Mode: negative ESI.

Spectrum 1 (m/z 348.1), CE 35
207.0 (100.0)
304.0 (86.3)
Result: Tentatively Ampicillin, CC1(C)SC2C(NC(=O)C(N)c3ccccc3)C(=O)N2C1C(=O)O or a related isomer (C16H19N3O4S, [M-H]-). A better scan would help confirm this. Confidence 0.56. Retention time: 29.9 min.
Ranked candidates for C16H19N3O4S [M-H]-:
  Ampicillin, CC1(C)SC2C(NC(=O)C(N)c3ccccc3)C(=O)N2C1C(=O)O: 0.56
  CC1(C)SC2CN(NC(=O)Cc3ccccc3)C(=O)N2C1C(=O)O: 0.06
  Penicillin T, CC1(C)SC2C(NC(=O)Cc3ccc(N)cc3)C(=O)N2C1C(=O)O: 0.06
  cephradine, CC1=C(C(=O)O)N2C(=O)C(NC(=O)C(N)C3=CCC=CC3)C2SC1: 0.04
  none of these: 0.28

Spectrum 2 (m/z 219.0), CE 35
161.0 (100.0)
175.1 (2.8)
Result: Best ion formula, uncertain: C8H5Cl2O3-. Retention time: 29.9 min.

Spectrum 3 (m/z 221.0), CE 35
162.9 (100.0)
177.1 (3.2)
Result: Best ion formula, uncertain: C8H5Cl2O3-. What was isolated is the M+2 isotope of that ion. Retention time: 29.9 min.

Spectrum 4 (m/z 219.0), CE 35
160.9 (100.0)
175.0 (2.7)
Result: Ion formula C8H5Cl2O3-; adduct and structure open. A better scan would help confirm this. Retention time: 29.9 min.

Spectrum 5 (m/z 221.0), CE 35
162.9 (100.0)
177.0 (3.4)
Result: Best ion formula, uncertain: C8H5Cl2O3-. What was isolated is the M+2 isotope of that ion. Retention time: 29.9 min.

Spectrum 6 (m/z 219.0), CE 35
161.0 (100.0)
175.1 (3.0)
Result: Ion formula C8H5Cl2O3-; adduct and structure open. A better scan would help confirm this. Retention time: 29.9 min.

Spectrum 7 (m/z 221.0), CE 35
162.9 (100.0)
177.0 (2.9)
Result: Best ion formula, uncertain: C8H5Cl2O3-. What was isolated is the M+2 isotope of that ion. Retention time: 29.9 min.

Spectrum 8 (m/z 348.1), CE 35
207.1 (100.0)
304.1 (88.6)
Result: Best ion formula, uncertain: C16H18N3O4S-. A better scan would help confirm this. Retention time: 29.9 min.

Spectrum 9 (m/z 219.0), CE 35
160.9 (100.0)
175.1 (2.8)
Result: Best ion formula, uncertain: C8H5Cl2O3-. A better scan would help confirm this. Retention time: 29.9 min.

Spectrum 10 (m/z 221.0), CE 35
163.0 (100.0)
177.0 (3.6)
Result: Ion formula C8H5Cl2O3-; adduct and structure open. What was isolated is the M+2 isotope of that ion. Retention time: 30.0 min.

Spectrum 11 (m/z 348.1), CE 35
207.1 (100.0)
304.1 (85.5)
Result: Tentatively Ampicillin, CC1(C)SC2C(NC(=O)C(N)c3ccccc3)C(=O)N2C1C(=O)O or a related isomer (C16H19N3O4S, [M-H]-). A better scan would help confirm this. Confidence 0.56. Retention time: 30.0 min.
Ranked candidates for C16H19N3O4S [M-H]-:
  Ampicillin, CC1(C)SC2C(NC(=O)C(N)c3ccccc3)C(=O)N2C1C(=O)O: 0.56
  CC1(C)SC2CN(NC(=O)Cc3ccccc3)C(=O)N2C1C(=O)O: 0.06
  Penicillin T, CC1(C)SC2C(NC(=O)Cc3ccc(N)cc3)C(=O)N2C1C(=O)O: 0.06
  cephradine, CC1=C(C(=O)O)N2C(=O)C(NC(=O)C(N)C3=CCC=CC3)C2SC1: 0.04
  none of these: 0.28

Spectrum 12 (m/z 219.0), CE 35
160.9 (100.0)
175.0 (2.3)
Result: Ion formula C8H5Cl2O3-; adduct and structure open. A better scan would help confirm this. Retention time: 30.0 min.

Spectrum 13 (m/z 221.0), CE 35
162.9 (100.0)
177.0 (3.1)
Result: Best ion formula, uncertain: C8H5Cl2O3-. What was isolated is the M+2 isotope of that ion. Retention time: 30.0 min.

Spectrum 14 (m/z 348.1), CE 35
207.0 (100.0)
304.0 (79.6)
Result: Tentatively Ampicillin, CC1(C)SC2C(NC(=O)C(N)c3ccccc3)C(=O)N2C1C(=O)O or a related isomer (C16H19N3O4S, [M-H]-). A better scan would help confirm this. Confidence 0.56. Retention time: 30.0 min.
Ranked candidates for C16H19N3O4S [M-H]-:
  Ampicillin, CC1(C)SC2C(NC(=O)C(N)c3ccccc3)C(=O)N2C1C(=O)O: 0.56
  CC1(C)SC2CN(NC(=O)Cc3ccccc3)C(=O)N2C1C(=O)O: 0.06
  Penicillin T, CC1(C)SC2C(NC(=O)Cc3ccc(N)cc3)C(=O)N2C1C(=O)O: 0.06
  cephradine, CC1=C(C(=O)O)N2C(=O)C(NC(=O)C(N)C3=CCC=CC3)C2SC1: 0.04
  none of these: 0.28

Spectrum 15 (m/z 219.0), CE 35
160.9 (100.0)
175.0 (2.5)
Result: Best ion formula, uncertain: C8H5Cl2O3-. A better scan would help confirm this. Retention time: 30.0 min.

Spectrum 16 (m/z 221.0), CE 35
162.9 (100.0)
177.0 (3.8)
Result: Ion formula C8H5Cl2O3-; adduct and structure open. What was isolated is the M+2 isotope of that ion. Retention time: 30.0 min.

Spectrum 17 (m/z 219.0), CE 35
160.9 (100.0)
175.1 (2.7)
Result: Best ion formula, uncertain: C8H5Cl2O3-. A better scan would help confirm this. Retention time: 30.0 min.

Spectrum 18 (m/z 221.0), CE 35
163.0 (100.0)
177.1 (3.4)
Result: Ion formula C8H5Cl2O3-; adduct and structure open. What was isolated is the M+2 isotope of that ion. Retention time: 30.0 min.

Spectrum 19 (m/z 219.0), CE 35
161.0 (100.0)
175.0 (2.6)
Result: Best ion formula, uncertain: C8H5Cl2O3-. Retention time: 30.1 min.

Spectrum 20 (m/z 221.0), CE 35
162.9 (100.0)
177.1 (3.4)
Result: Best ion formula, uncertain: C8H5Cl2O3-. What was isolated is the M+2 isotope of that ion. Retention time: 30.1 min.

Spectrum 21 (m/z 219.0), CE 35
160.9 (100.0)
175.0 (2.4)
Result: Best ion formula, uncertain: C8H5Cl2O3-. Retention time: 30.1 min.

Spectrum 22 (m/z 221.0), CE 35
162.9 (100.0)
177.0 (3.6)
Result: Best ion formula, uncertain: C8H5Cl2O3-. What was isolated is the M+2 isotope of that ion. Retention time: 30.1 min.

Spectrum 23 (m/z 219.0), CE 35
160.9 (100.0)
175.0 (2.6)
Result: Best ion formula, uncertain: C8H5Cl2O3-. A better scan would help confirm this. Retention time: 30.1 min.

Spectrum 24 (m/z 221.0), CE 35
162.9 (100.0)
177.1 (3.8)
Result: Best ion formula, uncertain: C8H5Cl2O3-. What was isolated is the M+2 isotope of that ion. Retention time: 30.1 min.

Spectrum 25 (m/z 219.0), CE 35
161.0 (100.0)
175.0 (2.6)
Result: Ion formula C8H5Cl2O3-; adduct and structure open. A better scan would help confirm this. Retention time: 30.2 min.

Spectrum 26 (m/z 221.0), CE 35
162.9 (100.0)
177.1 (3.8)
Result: Best ion formula, uncertain: C8H5Cl2O3-. What was isolated is the M+2 isotope of that ion. Retention time: 30.2 min.

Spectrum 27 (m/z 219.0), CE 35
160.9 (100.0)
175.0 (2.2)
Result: Best ion formula, uncertain: C8H5Cl2O3-. Retention time: 30.2 min.

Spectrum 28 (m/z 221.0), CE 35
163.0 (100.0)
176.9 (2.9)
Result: Best ion formula, uncertain: C8H5Cl2O3-. What was isolated is the M+2 isotope of that ion. Retention time: 30.2 min.

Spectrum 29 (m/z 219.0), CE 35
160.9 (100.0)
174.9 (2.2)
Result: Ion formula C8H5Cl2O3-; adduct and structure open. A better scan would help confirm this. Retention time: 30.2 min.

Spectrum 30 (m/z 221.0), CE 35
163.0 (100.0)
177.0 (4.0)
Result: Ion formula C8H5Cl2O3-; adduct and structure open. What was isolated is the M+2 isotope of that ion. Retention time: 30.2 min.

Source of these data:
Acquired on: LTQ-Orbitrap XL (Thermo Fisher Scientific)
Sample metadata: blank injection
Title: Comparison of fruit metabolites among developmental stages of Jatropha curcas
